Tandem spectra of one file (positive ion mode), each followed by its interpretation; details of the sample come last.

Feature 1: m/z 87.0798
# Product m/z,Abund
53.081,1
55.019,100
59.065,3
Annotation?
Best ion formula, uncertain: C5H11O+. A better scan would help confirm this. Much of the strong signal is not assigned to this ion. RT = 728 s

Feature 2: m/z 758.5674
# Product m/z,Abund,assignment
478.411,40,
479.418,11,C27H60O4P+
496.367,100,
497.364,33,
498.398,4,
502.361,59,C27H53NO5P+
503.360,22,
504.353,10,
505.112,7,
520.348,17,
521.370,7,
575.547,22,C35H76O3P+
576.561,11,
577.557,4,
What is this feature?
Best ion formula, uncertain: C42H81NO8P+. A better scan would help confirm this. Estimated probability 0.72. RT = 729 s

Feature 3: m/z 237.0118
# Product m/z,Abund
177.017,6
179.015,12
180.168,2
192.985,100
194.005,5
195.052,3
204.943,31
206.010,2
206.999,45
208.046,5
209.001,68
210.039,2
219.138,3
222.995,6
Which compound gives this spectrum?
Likely inorganic or metal-containing ion. A better scan would help confirm this. Estimated probability 0.72. RT = 730 s

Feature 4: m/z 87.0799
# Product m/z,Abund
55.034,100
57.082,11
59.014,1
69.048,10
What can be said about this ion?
Composition C5H11O+; not identified further. A better scan would help confirm this. Much of the strong signal is not assigned to this ion. RT = 732 s

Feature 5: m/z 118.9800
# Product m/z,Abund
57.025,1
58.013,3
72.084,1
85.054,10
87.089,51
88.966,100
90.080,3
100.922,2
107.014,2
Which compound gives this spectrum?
Likely inorganic or metal-containing ion. A better scan would help confirm this. Estimated probability 0.78. RT = 737 s

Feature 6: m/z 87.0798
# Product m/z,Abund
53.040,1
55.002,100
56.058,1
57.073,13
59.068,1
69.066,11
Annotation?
Best ion formula, uncertain: C5H11O+. A better scan would help confirm this. Much of the strong signal is not assigned to this ion. RT = 738 s

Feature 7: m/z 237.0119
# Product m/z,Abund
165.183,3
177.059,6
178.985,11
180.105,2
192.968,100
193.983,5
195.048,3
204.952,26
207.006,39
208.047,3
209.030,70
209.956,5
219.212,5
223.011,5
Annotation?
Likely inorganic or metal-containing ion. A better scan would help confirm this. Estimated probability 0.78. RT = 738 s

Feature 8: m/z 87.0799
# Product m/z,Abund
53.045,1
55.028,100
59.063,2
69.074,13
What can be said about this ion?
Best ion formula, uncertain: C5H11O+. A better scan would help confirm this. Much of the strong signal is not assigned to this ion. RT = 739 s

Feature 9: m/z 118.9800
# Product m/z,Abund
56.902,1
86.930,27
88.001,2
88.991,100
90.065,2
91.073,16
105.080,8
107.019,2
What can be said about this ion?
Likely inorganic or metal-containing ion. A better scan would help confirm this. Estimated probability 0.78. RT = 741 s

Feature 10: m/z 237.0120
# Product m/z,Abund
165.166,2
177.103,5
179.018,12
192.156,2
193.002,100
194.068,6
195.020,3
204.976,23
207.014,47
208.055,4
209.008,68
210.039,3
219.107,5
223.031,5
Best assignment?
Likely inorganic or metal-containing ion. A better scan would help confirm this. Estimated probability 0.78. RT = 743 s

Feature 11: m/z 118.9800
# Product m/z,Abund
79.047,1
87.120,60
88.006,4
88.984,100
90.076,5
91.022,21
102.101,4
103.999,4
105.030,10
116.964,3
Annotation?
Likely inorganic or metal-containing ion. A better scan would help confirm this. Estimated probability 0.78. RT = 748 s

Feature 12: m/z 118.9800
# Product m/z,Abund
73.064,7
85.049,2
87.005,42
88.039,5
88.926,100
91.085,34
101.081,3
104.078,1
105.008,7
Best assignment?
Likely inorganic or metal-containing ion. A better scan would help confirm this. Estimated probability 0.78. RT = 754 s

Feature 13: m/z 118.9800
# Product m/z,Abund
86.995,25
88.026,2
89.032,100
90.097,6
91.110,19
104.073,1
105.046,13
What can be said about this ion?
Likely inorganic or metal-containing ion. A better scan would help confirm this. Estimated probability 0.78. RT = 755 s

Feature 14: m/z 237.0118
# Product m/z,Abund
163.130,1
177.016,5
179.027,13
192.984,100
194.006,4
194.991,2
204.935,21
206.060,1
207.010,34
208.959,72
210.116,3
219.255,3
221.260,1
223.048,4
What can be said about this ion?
Likely inorganic or metal-containing ion. Estimated probability 0.80. RT = 757 s

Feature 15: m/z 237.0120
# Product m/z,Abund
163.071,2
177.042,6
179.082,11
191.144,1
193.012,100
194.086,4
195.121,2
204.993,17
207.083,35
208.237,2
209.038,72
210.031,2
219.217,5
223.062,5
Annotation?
Likely inorganic or metal-containing ion. A better scan would help confirm this. Estimated probability 0.78. RT = 758 s

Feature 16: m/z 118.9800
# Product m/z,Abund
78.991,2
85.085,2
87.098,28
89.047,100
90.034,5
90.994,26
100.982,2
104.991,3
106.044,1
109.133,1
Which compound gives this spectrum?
Likely inorganic or metal-containing ion. A better scan would help confirm this. Estimated probability 0.78. RT = 759 s

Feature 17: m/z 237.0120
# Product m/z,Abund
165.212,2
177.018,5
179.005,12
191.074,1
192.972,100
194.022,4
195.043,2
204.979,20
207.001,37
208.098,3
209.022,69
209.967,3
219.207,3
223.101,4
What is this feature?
Likely inorganic or metal-containing ion. A better scan would help confirm this. Estimated probability 0.78. RT = 759 s

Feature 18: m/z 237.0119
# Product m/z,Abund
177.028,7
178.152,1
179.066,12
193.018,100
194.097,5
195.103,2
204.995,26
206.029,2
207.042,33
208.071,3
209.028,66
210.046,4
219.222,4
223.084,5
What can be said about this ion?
Likely inorganic or metal-containing ion. A better scan would help confirm this. Estimated probability 0.77. RT = 760 s

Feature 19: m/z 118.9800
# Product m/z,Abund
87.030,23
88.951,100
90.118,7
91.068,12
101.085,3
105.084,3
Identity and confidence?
Likely inorganic or metal-containing ion. A better scan would help confirm this. Estimated probability 0.78. RT = 760 s

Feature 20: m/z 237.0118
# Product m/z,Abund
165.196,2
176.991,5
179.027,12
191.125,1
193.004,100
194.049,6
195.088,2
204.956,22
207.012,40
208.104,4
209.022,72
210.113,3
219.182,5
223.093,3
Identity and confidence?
Likely inorganic or metal-containing ion. A better scan would help confirm this. Estimated probability 0.77. RT = 761 s

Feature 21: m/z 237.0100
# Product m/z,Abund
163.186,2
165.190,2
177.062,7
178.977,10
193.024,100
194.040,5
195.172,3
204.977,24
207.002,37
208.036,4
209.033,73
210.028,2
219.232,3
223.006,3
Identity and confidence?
Likely inorganic or metal-containing ion. A better scan would help confirm this. Estimated probability 0.63. RT = 762 s

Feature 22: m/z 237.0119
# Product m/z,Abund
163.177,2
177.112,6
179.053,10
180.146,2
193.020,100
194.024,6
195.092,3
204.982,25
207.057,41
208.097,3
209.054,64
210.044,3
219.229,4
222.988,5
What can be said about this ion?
Likely inorganic or metal-containing ion. A better scan would help confirm this. Estimated probability 0.78. RT = 764 s

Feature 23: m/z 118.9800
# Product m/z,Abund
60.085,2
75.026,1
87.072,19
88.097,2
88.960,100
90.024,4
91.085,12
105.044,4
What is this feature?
Likely inorganic or metal-containing ion. A better scan would help confirm this. Estimated probability 0.78. RT = 764 s

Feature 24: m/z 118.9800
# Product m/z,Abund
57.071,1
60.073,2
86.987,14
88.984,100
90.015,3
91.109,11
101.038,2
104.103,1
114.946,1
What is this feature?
Likely inorganic or metal-containing ion. A better scan would help confirm this. Estimated probability 0.78. RT = 765 s

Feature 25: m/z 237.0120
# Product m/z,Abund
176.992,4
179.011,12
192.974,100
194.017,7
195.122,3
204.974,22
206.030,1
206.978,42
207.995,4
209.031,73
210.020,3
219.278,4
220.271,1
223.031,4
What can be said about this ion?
Likely inorganic or metal-containing ion. A better scan would help confirm this. Estimated probability 0.78. RT = 765 s

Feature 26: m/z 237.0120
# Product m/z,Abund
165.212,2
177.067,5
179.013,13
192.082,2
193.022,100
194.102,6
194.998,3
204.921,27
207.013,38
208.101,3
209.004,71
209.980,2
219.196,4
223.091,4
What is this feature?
Likely inorganic or metal-containing ion. A better scan would help confirm this. Estimated probability 0.78. RT = 767 s

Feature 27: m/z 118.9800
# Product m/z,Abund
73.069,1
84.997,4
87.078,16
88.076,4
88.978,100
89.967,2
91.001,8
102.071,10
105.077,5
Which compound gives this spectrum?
Likely inorganic or metal-containing ion. A better scan would help confirm this. Estimated probability 0.78. RT = 769 s

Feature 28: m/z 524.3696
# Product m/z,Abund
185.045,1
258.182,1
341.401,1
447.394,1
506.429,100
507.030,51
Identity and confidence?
Best ion formula, uncertain: C26H55NO7P+. A better scan would help confirm this. Much of the strong signal is not assigned to this ion. RT = 770 s

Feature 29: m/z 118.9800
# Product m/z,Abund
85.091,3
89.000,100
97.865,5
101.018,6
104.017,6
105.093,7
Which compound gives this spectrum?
Likely inorganic or metal-containing ion. A better scan would help confirm this. Estimated probability 0.78. RT = 772 s

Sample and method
Acquired on: LTQ Orbitrap Velos (Thermo Scientific)
This injection: run type: pooled QC
Study: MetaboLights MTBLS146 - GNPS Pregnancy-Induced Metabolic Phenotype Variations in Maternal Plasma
